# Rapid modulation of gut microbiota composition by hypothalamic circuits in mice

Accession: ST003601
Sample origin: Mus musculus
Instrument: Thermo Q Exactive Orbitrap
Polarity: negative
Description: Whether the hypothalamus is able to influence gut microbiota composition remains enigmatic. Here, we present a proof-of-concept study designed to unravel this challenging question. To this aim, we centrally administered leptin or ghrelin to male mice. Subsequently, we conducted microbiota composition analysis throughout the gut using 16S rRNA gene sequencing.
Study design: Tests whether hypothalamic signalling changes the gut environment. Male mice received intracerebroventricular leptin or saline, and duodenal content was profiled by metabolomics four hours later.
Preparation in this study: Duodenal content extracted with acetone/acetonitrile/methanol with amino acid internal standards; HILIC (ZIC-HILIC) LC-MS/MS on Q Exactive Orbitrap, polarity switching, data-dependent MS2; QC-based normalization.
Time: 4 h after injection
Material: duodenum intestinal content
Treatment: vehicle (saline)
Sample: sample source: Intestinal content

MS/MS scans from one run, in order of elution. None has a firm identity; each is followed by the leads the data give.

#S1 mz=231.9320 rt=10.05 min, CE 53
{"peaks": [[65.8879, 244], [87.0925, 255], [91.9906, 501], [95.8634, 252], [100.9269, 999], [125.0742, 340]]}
Likely inorganic or metal-containing ion. A better scan would help confirm this. Confidence 0.78.

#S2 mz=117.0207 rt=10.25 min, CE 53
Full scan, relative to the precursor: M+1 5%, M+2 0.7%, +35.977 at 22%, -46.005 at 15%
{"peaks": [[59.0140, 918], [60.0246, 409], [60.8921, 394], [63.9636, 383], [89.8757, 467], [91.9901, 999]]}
The ion is C5HN4-. This ion alone may not settle the call. Much of the strong signal is not assigned to this ion.

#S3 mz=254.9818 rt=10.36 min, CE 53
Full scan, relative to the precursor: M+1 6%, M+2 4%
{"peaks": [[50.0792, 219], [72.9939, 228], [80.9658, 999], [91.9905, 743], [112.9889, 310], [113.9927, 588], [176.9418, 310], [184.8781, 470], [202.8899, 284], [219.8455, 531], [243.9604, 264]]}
Likely inorganic or metal-containing ion. Confidence 0.80.

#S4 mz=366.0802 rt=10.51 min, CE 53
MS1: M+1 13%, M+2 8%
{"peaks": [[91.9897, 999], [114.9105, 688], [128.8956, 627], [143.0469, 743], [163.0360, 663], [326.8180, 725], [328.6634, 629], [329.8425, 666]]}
Likely inorganic or metal-containing ion. Confidence 0.65.

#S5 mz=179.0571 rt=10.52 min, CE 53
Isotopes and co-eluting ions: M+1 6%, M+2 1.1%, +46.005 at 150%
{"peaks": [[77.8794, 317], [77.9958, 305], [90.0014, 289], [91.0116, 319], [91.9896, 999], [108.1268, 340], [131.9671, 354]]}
Best ion formula, uncertain: C7H7N4O2-. A better scan would help confirm this. Much of the strong signal is not assigned to this ion.

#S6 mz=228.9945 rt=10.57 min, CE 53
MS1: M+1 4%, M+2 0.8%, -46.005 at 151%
{"peaks": [[68.9958, 999, "CF3-"], [69.9995, 274], [91.9918, 259], [97.9325, 187], [112.9875, 151], [113.9908, 118], [127.1453, 92], [135.9751, 102], [195.8696, 107]]}
Best ion formula, uncertain: C4H3F6O4-. This ion alone may not settle the call. Confidence 0.84.

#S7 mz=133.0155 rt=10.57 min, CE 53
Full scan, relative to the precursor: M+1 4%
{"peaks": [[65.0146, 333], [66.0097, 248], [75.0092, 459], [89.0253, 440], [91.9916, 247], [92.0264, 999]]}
Best ion formula, uncertain: C5HN4O-. Much of the strong signal is not assigned to this ion.

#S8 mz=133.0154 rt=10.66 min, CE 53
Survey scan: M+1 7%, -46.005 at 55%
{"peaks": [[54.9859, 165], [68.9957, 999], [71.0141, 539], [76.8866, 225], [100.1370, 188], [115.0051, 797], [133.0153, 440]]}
Best ion formula, uncertain: C5HN4O-. A better scan would help confirm this. Much of the strong signal is not assigned to this ion.

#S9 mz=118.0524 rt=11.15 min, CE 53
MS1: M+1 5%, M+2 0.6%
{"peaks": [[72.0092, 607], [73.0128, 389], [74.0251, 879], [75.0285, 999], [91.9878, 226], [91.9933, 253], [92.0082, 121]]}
Low-mass fragments fit 74.0251 C2H4NO2-, 72.0092 C2H2NO2-. Possible markers: 74.0251 (glycinate).

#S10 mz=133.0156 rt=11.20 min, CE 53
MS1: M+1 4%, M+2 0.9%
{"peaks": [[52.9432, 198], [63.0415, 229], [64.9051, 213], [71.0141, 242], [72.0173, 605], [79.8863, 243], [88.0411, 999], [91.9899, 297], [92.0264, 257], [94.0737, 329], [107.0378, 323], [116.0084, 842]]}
Best ion formula, uncertain: C5HN4O-. A better scan would help confirm this. Much of the strong signal is not assigned to this ion.

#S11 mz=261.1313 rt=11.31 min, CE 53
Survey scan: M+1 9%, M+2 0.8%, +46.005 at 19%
{"peaks": [[66.0155, 123], [83.9231, 114], [85.9335, 124], [88.0410, 999, "C3H6NO2-"], [89.0445, 410], [91.9930, 128], [122.9970, 145]]}
Best ion formula, uncertain: C8H17N6O4-. A better scan would help confirm this. Confidence 0.80.

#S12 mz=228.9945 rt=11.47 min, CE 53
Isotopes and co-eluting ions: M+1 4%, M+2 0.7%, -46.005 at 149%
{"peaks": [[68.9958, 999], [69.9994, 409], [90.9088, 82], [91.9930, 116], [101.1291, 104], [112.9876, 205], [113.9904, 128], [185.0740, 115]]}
The ion is C4H3F6O4-. A better scan would help confirm this.

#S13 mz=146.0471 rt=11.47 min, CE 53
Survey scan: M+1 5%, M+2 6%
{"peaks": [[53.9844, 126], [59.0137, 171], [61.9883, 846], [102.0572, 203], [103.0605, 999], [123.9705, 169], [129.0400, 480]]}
Neutral losses: CO2 to 102.0572. Low-mass fragments fit 59.0137 C2H3O2-.

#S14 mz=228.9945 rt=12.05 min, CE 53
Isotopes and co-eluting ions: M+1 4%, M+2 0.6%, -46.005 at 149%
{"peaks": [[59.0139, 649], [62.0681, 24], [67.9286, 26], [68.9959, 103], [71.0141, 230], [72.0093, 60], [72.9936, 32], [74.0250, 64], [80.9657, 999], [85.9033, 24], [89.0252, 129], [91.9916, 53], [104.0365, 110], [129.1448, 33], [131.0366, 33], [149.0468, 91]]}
Best ion formula, uncertain: C4H3F6O4-. A better scan would help confirm this. Much of the strong signal is not assigned to this ion.

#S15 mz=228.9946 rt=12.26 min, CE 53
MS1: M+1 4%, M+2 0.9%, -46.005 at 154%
{"peaks": [[59.0274, 64], [68.9958, 999, "CF3-"], [69.9996, 340], [91.9934, 157], [94.9602, 86], [112.9877, 164], [113.9909, 111], [177.9298, 85]]}
Best ion formula, uncertain: C4H3F6O4-. A better scan would help confirm this. Confidence 0.81.

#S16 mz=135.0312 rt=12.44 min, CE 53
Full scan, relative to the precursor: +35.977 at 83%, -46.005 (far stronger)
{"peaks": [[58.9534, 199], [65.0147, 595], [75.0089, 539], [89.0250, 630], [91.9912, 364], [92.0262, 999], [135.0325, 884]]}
The ion is C5H3N4O-.

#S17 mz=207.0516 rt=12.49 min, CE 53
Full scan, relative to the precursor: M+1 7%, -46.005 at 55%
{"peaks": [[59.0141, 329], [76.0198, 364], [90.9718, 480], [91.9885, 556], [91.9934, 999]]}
Best ion formula, uncertain: C7H11O7-. A better scan would help confirm this. Much of the strong signal is not assigned to this ion.

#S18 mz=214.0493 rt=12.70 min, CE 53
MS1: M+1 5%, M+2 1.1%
{"peaks": [[78.9594, 999, "O3P- metaphosphate"], [79.9636, 14], [91.9906, 27], [140.0135, 48], [141.0166, 27], [152.9967, 10]]}
[M-H]- of C5H14NO6P, probably glycerol-3-phosphoethanolamine, NCCOP(=O)(O)OCC(O)CO. Confidence 0.76.
Structure candidates for C5H14NO6P [M-H]-, most likely first: glycerol-3-phosphoethanolamine, NCCOP(=O)(O)OCC(O)CO: 76%; NCCOP(=O)(O)OC(CO)CO (in silico): 3%; not listed: 21%

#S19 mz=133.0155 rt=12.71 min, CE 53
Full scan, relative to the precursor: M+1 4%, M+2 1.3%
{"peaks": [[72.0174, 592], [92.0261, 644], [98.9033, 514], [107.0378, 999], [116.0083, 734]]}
Best ion formula, uncertain: C5HN4O-. A better scan would help confirm this. Much of the strong signal is not assigned to this ion.

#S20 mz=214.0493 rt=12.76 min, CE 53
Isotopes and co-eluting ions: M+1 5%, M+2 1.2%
{"peaks": [[59.0558, 57], [78.8857, 70], [78.9595, 999, "O3P-"], [80.9637, 745], [91.9922, 108], [98.1033, 71], [142.0180, 81]]}
Tentatively glycerol-3-phosphoethanolamine, NCCOP(=O)(O)OCC(O)CO (C5H14NO6P, [M-H]-). A better scan would help confirm this. Confidence 0.66.
Structure candidates for C5H14NO6P [M-H]-, most likely first: glycerol-3-phosphoethanolamine, NCCOP(=O)(O)OCC(O)CO: 66%; NCCOP(=O)(O)OC(CO)CO (in silico): 3%; not listed: 31%

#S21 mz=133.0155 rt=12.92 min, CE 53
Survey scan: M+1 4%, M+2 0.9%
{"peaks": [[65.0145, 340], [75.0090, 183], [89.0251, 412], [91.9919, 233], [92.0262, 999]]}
Best ion formula, uncertain: C5HN4O-. Much of the strong signal is not assigned to this ion.

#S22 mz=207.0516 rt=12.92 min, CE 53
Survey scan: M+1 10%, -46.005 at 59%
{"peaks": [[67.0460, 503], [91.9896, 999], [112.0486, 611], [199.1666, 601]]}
Best ion formula, uncertain: C7H11O7-. A better scan would help confirm this. Much of the strong signal is not assigned to this ion.
